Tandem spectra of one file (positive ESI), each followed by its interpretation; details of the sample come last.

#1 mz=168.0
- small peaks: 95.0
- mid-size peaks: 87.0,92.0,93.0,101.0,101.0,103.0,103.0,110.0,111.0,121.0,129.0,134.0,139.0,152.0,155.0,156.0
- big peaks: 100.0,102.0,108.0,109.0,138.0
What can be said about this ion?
Reads as magnesium adduct ion (MgC5H8N2OS+). RT = 3.2 min

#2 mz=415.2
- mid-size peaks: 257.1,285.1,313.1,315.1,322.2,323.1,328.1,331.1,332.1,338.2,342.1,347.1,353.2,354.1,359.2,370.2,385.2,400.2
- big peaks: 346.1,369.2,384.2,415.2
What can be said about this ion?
[M+H-H2O]+ of C24H32O7; best candidate, uncertain: Schizandrin, COc1cc2c(c(OC)c1OC)-c1c(cc(OC)c(OC)c1OC)CC(C)(O)C(C)C2. RT = 3.4 min.
Possible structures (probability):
Schizandrin, COc1cc2c(c(OC)c1OC)-c1c(cc(OC)c(OC)c1OC)CC(C)(O)C(C)C2 as [M+H-H2O]+, p=53%
C=C1Cc2cc(OC)c(OC)c(OC)c2-c2c(cc(OC)c(OC)c2OC)CC1C as [M+H]+, p=6%
COc1cc2c(c(OC)c1OC)-c1c(cc(OC)c(OC)c1OC)C(O)C(C)C(C)C2 as [M+H-H2O]+, p=3%
none of these, p=38%

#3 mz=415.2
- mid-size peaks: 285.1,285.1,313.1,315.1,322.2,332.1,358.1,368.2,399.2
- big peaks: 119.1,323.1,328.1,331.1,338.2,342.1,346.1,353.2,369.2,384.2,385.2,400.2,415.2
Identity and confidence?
[M+H-H2O]+ of C24H32O7; best candidate, uncertain: Schizandrin, COc1cc2c(c(OC)c1OC)-c1c(cc(OC)c(OC)c1OC)CC(C)(O)C(C)C2. RT = 3.6 min.
Possible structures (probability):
Schizandrin, COc1cc2c(c(OC)c1OC)-c1c(cc(OC)c(OC)c1OC)CC(C)(O)C(C)C2 as [M+H-H2O]+, p=62%
COc1cc2c(c(OC)c1OC)-c1c(cc(OC)c(OC)c1OC)CC(C)C(C)=C2 as [M+H]+, p=17%
COc1cc2c(c(OC)c1OC)-c1c(cc(OC)c(OC)c1OC)C(O)C(C)C(C)C2 as [M+H-H2O]+, p=5%
none of these, p=16%

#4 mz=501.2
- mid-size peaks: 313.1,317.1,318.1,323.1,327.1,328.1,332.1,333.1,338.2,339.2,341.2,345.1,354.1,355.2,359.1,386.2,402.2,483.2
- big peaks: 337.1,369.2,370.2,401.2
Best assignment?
[M+H]+ of C28H36O8; probably Angeloylgomisin H, CC=C(C)C(=O)Oc1c(OC)c(OC)cc2c1-c1c(cc(OC)c(OC)c1OC)CC(C)(O)C(C)C2 or a near isomer. RT = 3.7 min.
Possible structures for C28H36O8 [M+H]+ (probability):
Angeloylgomisin H, CC=C(C)C(=O)Oc1c(OC)c(OC)cc2c1-c1c(cc(OC)c(OC)c1OC)CC(C)(O)C(C)C2, p=31%
CC=C(C)C(=O)Oc1c(OC)c(OC)cc2c1-c1c(cc(OC)c(OC)c1OC)C(O)C(C)C(C)C2, p=19%
CC=C(C)C(=O)Oc1cc2c(c(OC)c1OC)-c1c(cc(OC)c(OC)c1OC)CC(C)(O)C(C)C2, p=4%
CC=C(C)C(=O)OC1(C)Cc2cc(OC)c(OC)c(OC)c2-c2c(cc(OC)c(OC)c2O)CC1C, p=3%
none of these, p=43%

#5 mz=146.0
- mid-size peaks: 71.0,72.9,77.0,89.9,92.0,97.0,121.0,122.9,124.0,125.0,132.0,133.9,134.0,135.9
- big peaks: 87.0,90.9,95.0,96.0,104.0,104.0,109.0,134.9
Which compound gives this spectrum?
Reads as inorganic or metal-containing ion. A better scan would help confirm this. RT = 3.8 min

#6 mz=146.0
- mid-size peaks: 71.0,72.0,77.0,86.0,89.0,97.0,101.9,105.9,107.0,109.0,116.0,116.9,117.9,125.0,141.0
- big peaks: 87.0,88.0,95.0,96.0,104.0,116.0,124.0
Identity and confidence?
Reads as inorganic or metal-containing ion. A better scan would help confirm this. RT = 3.8 min

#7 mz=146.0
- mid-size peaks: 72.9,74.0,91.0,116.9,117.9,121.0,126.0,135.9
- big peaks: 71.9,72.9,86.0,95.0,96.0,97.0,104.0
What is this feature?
Reads as inorganic or metal-containing ion. A better scan would help confirm this. RT = 4.1 min

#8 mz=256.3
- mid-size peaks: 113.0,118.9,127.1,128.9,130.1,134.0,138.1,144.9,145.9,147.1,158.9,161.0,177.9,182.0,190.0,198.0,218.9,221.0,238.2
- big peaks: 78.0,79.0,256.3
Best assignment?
Ion formula probably C16H34NO+. A better scan would help confirm this. RT = 5.0 min

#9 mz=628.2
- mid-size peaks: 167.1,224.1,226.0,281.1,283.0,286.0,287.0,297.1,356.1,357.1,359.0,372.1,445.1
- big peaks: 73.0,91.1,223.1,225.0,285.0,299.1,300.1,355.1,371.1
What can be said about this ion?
Reads as siloxane background ion. RT = 5.1 min

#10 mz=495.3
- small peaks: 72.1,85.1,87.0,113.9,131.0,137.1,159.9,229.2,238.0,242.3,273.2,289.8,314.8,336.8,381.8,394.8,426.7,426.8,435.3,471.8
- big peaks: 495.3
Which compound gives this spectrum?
The ion is C29H45NaO3P+. Another ion of the same compound would help confirm this. RT = 5.2 min

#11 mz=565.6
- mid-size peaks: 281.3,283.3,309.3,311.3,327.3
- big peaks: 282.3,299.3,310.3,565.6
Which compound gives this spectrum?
[M+H]+ of C36H72N2O2; probably N-[2-(hexadecanoylamino)ethyl]octadecanamide, CCCCCCCCCCCCCCCCCC(=O)NCCNC(=O)CCCCCCCCCCCCCCC or a near isomer. RT = 5.6 min.
Possible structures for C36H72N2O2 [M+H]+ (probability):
N-[2-(hexadecanoylamino)ethyl]octadecanamide, CCCCCCCCCCCCCCCCCC(=O)NCCNC(=O)CCCCCCCCCCCCCCC, p=73%
none of these, p=27%

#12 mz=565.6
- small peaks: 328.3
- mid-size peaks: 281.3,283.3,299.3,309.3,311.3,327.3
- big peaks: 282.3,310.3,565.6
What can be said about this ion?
[M+H]+ of C36H72N2O2; probably N-[2-(hexadecanoylamino)ethyl]octadecanamide, CCCCCCCCCCCCCCCCCC(=O)NCCNC(=O)CCCCCCCCCCCCCCC or a near isomer. RT = 5.7 min.
Possible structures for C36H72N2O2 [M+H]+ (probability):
N-[2-(hexadecanoylamino)ethyl]octadecanamide, CCCCCCCCCCCCCCCCCC(=O)NCCNC(=O)CCCCCCCCCCCCCCC, p=73%
none of these, p=27%

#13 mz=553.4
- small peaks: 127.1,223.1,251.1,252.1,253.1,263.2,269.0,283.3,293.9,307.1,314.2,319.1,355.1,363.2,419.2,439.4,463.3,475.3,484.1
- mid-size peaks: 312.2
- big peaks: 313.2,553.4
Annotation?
Tentatively vitamin e succinate, Cc1c(C)c2c(c(C)c1OC(=O)CCC(=O)O)CCC(C)(CCCC(C)CCCC(C)CCCC(C)C)O2 or a related isomer (C33H54O5, [M+Na]+). A better scan would help confirm this. RT = 5.8 min.
Possible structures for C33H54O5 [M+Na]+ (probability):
vitamin e succinate, Cc1c(C)c2c(c(C)c1OC(=O)CCC(=O)O)CCC(C)(CCCC(C)CCCC(C)CCCC(C)C)O2, p=57%
CC(=O)Oc1c(C)c(C)c2c(c1C)CC(OC(C)=O)C(C)(CCCC(C)CCCC(C)CCCC(C)C)O2, p=3%
CC(=O)OCC(=O)Oc1c(C)c(C)c2c(c1C)CCC(C)(CCCC(C)CCCC(C)CCCC(C)C)O2, p=3%
none of these, p=37%

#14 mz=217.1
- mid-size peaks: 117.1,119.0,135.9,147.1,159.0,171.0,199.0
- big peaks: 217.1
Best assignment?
Reads as inorganic or metal-containing ion. A better scan would help confirm this. RT = 6.2 min

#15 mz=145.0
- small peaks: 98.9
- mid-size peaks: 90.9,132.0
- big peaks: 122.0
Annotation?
Reads as inorganic or metal-containing ion. A better scan would help confirm this. RT = 6.9 min

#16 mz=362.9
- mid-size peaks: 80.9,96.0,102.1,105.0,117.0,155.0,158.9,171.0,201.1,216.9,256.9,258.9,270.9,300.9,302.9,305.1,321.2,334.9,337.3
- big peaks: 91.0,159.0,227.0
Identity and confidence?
Reads as inorganic or metal-containing ion. A better scan would help confirm this. RT = 7.6 min

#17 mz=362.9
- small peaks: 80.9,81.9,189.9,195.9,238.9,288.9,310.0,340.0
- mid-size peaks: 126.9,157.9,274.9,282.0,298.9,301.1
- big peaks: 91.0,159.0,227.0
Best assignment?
Reads as inorganic or metal-containing ion. RT = 7.7 min

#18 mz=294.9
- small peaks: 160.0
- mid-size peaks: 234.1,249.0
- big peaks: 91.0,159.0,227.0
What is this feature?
Reads as salt cluster ion (C4O4F6Na3+). RT = 7.7 min

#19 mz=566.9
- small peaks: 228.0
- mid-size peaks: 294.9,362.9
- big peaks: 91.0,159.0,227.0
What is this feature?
Reads as inorganic or metal-containing ion. RT = 7.7 min

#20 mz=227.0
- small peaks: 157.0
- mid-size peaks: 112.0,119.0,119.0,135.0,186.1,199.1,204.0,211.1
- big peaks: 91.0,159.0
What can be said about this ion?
Reads as salt cluster ion (C3HO4F3Na3+). A better scan would help confirm this. RT = 7.8 min

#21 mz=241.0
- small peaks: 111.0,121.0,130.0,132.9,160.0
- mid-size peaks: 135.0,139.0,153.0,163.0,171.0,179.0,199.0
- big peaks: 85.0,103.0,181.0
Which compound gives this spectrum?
Reads as inorganic or metal-containing ion. RT = 8.2 min

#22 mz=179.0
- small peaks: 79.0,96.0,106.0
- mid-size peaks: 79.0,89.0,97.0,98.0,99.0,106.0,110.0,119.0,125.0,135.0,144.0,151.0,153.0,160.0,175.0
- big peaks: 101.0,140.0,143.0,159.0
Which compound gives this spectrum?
The ion is C4H12NaO2S2+. Another ion of the same compound would help confirm this. RT = 8.3 min

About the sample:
MS platform: Maxis II HD Bruker q-TOF
Preparation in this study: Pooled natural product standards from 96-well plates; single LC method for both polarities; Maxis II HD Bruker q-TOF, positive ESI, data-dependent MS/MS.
Study design: A library of pure natural product standards isolated from various species was analyzed by untargeted LC-MS/MS in positive ion mode to build spectral libraries. of 96-well plates were pooled by column, and blank runs are included.
This injection: run type: standard
Project: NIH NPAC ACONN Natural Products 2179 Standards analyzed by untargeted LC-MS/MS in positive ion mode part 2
